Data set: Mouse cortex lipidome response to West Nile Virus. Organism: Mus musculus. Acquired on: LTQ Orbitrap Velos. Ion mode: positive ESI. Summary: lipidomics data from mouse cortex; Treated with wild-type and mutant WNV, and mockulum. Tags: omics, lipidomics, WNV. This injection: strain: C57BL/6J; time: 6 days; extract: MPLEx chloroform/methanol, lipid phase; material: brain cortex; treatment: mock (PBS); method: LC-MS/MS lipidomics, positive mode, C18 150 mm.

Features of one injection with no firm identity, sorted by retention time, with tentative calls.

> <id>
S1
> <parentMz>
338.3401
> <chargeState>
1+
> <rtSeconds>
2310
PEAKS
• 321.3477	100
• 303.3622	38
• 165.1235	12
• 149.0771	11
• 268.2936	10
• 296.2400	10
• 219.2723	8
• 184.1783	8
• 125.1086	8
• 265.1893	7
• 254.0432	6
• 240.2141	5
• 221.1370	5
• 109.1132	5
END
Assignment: The ion is C22H44NO+. This scan alone may not settle the call. Some main peaks are unassigned, so the spectrum may be mixed.

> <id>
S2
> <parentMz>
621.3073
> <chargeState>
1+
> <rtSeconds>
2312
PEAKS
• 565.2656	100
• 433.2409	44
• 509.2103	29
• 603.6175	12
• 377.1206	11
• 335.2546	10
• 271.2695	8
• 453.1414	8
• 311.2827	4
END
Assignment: The ion is C33H51O7P2+. This scan alone may not settle the call.

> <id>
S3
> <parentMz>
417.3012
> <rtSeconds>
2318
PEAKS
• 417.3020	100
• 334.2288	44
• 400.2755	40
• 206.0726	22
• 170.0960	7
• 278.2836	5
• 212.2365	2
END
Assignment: Precursor loses NH3 to 400.2755. Low-mass fragments fit 170.0960 C12H12N+. Formula candidates: C26H42ClN2+, score 0.48.

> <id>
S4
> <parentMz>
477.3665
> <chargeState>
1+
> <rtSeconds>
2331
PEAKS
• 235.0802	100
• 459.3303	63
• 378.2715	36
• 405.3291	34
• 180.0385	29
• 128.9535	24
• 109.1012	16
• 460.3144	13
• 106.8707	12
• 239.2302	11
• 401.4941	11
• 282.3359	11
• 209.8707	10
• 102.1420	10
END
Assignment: Ion formula probably C28H49N2O4+. This scan alone may not settle the call.

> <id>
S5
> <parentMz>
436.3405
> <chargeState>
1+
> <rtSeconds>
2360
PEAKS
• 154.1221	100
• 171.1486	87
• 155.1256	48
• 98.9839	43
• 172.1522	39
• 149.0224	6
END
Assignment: Ion formula probably C26H46NO4+. This scan alone may not settle the call. Some main peaks are unassigned, so the spectrum may be mixed.

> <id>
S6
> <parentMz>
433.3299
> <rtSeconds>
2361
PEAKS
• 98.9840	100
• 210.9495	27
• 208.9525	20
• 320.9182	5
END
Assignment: Ion formula probably C27H45O4+. Another ion of the same compound would help confirm this. Some main peaks are unassigned, so the spectrum may be mixed.

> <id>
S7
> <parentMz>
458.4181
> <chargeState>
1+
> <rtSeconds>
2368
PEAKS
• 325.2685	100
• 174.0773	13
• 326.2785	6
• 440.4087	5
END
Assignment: Ion formula probably C27H56NO4+. This scan alone may not settle the call. Some main peaks are unassigned, so the spectrum may be mixed.

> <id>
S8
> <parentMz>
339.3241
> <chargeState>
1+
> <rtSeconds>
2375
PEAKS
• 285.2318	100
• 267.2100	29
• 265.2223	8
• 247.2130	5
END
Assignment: The ion is C22H43O2+. This scan alone may not settle the call. Some main peaks are unassigned, so the spectrum may be mixed.
